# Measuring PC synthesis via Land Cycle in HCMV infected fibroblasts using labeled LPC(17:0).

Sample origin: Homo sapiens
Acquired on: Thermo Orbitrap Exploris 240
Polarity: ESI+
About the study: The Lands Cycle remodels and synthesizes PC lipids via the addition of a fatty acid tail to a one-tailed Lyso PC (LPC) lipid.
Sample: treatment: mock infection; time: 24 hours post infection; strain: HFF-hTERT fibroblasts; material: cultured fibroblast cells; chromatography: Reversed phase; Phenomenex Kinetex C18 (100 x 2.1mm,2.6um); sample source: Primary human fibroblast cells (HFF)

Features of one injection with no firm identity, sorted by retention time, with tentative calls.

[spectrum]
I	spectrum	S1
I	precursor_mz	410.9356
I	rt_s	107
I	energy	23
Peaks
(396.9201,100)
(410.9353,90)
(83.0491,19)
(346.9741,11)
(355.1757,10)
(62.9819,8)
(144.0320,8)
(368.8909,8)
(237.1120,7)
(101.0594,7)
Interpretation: Reads as inorganic or metal-containing ion. A better scan would help confirm this. Estimated probability 0.78. The spectrum may be mixed.

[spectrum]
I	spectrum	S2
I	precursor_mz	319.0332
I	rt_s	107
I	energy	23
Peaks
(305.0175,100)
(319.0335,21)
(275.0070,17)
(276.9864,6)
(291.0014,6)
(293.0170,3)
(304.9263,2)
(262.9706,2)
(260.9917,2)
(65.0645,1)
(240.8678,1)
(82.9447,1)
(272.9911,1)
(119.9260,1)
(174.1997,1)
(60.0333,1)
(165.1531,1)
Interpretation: Candidate ion formulas, none certain: C8H15O11S+ (score 0.75, explains 73%). Assuming C8H15O11S+: peaks explained: 305.0175 C7H13O11S+, 291.0014 C6H11O11S+, 276.9864 C5H9O11S+, 275.0070 C6H11O10S+.

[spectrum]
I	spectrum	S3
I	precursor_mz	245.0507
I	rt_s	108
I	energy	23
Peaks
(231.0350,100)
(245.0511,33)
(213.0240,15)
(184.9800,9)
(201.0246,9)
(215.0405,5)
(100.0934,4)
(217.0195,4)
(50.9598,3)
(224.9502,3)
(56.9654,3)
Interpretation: Candidate ion formulas, none certain: C9H14N2O2PS+ (score 0.28, explains 67%). Losses from the precursor: CH4O to 213.0240.

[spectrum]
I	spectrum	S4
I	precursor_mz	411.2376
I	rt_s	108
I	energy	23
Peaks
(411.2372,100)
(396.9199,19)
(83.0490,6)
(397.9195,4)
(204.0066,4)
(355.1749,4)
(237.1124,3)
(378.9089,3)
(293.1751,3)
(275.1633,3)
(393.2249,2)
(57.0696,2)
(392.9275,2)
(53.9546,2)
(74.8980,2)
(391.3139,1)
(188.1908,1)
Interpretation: Losses from the precursor: C4H8 to 355.1749.

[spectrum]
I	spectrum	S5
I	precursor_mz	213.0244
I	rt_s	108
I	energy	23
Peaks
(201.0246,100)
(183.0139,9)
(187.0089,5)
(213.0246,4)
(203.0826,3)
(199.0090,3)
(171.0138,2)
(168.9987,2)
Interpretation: Candidate ion formulas, none certain: C9H10ClN2S+ (score 0.46, explains 65%); C6H13O4S2+ (score 0.15, explains 85%).

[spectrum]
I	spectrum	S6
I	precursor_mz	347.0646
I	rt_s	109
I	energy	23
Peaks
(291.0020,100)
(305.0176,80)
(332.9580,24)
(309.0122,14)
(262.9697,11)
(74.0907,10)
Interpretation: Candidate ion formulas, none certain: C18H20BrO2+ (score 0.11, explains 65%). Losses from the precursor: C3H6 to 305.0176, C4H8 to 291.0020. The spectrum may be mixed.

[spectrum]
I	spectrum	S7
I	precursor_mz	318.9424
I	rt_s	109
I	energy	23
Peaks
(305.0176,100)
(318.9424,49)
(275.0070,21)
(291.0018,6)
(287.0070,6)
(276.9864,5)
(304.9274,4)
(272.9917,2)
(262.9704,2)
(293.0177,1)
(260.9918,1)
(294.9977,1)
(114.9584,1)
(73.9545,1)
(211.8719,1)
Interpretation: Reads as inorganic or metal-containing ion. A better scan would help confirm this. Estimated probability 0.78. The spectrum may be mixed.

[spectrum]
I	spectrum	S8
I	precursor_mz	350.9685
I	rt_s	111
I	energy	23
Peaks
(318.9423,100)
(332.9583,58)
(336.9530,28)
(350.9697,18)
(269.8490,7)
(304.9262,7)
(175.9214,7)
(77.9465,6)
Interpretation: Reads as inorganic or metal-containing ion. Estimated probability 0.80.

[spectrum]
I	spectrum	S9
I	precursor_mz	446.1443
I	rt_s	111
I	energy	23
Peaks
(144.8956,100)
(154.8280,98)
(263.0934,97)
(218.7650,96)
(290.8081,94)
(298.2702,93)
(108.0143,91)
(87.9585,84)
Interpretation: Tentative composition C22H24NO9+. This ion alone may not settle the call. Some main peaks are unassigned, so the spectrum may be mixed.

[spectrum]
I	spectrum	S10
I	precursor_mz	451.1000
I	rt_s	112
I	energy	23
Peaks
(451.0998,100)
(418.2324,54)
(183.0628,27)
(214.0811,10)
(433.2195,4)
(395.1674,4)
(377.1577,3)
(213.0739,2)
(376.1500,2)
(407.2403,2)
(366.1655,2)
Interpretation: Tentative composition C22H20NaO9+. This ion alone may not settle the call. The spectrum may be mixed.

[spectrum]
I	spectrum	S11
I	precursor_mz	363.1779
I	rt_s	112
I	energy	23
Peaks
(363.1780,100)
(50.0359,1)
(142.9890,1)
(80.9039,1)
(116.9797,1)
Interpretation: Tentative composition C18H28NaO6+. This ion alone may not settle the call.

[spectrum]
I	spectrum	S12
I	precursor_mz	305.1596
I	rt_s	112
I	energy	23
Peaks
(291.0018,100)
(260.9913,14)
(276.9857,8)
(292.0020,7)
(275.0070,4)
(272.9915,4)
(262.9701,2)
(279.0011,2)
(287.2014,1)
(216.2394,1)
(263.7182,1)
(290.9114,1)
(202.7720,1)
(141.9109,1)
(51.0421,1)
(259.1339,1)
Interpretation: Ion formula C14H25O7+; adduct and structure open. This ion alone may not settle the call. Some main peaks are unassigned, so the spectrum may be mixed. The spectrum may be mixed.

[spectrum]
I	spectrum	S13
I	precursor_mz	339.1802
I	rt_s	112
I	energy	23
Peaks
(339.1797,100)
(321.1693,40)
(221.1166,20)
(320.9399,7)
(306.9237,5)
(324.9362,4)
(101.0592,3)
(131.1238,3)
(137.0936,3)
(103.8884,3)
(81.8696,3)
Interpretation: Candidate ion formulas, none certain: C18H27O6+ (score 0.94, explains 41%). Top candidate: [M+H]+ of C18H26O6. Assuming C18H27O6+: main product ions: 321.1693 C18H25O5+, 221.1166 C13H17O3+, 101.0592 C5H9O2+. Losses from the precursor: H2O to 321.1693.

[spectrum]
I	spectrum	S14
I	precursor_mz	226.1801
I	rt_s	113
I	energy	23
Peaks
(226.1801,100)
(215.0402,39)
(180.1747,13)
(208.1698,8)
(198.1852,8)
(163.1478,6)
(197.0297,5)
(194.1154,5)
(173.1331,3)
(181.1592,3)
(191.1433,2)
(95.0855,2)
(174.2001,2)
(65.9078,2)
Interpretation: Ion formula C13H24NO2+; adduct and structure open. A better scan would help confirm this.

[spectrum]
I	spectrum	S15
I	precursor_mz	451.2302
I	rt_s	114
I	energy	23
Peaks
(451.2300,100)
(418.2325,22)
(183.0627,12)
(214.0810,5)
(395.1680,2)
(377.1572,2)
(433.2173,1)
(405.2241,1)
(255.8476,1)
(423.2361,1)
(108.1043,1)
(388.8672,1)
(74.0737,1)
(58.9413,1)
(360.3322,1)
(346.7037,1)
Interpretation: Tentative composition C22H36NaO8+.

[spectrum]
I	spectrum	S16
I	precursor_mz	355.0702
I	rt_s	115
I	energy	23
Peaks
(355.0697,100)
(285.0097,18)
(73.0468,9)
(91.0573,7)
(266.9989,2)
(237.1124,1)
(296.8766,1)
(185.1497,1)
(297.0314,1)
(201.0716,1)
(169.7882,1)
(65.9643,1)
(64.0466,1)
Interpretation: Reads as siloxane background ion. Estimated probability 0.95.

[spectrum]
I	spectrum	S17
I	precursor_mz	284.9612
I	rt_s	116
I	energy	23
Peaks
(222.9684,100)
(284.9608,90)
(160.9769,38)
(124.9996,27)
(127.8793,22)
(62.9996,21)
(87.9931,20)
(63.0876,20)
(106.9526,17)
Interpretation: [M+H]+ of C6H12Cl3O4P; best candidate, uncertain: Tris(2-chloroethyl) phosphate, O=P(OCCCl)(OCCCl)OCCCl. Class: Organic phosphoric acids and derivatives. Estimated probability 0.66. The spectrum may be mixed.
Chance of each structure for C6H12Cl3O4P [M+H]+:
0.66 Tris(2-chloroethyl) phosphate, O=P(OCCCl)(OCCCl)OCCCl
0.34 something else

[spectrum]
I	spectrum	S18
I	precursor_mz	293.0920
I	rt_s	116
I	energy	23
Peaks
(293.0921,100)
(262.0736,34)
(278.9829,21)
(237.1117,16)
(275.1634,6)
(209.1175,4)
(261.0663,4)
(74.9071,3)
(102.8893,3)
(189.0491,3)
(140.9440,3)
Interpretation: Ion formula C17H13N2O3+; adduct and structure open. A better scan would help confirm this. The spectrum may be mixed.

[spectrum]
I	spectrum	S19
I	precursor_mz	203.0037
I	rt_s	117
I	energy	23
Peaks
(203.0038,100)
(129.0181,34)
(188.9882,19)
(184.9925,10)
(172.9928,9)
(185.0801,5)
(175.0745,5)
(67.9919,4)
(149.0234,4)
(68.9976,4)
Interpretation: Losses from the precursor: H2O to 184.9925, CH2O to 172.9928.

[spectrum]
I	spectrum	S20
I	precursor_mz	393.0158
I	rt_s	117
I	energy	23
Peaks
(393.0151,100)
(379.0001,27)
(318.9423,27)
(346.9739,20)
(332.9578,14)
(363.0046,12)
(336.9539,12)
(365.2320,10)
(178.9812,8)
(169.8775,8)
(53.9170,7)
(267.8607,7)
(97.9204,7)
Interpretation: Reads as inorganic or metal-containing ion. Estimated probability 0.80.

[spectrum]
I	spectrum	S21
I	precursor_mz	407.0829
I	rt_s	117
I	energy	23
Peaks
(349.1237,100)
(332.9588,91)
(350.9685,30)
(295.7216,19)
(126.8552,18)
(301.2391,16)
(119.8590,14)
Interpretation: Reads as inorganic or metal-containing ion. Estimated probability 0.65.

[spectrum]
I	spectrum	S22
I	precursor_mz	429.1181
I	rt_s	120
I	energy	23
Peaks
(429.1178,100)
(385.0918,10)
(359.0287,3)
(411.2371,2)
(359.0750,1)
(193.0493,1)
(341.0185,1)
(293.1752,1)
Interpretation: Reads as siloxane background ion. A better scan would help confirm this. Estimated probability 0.93.
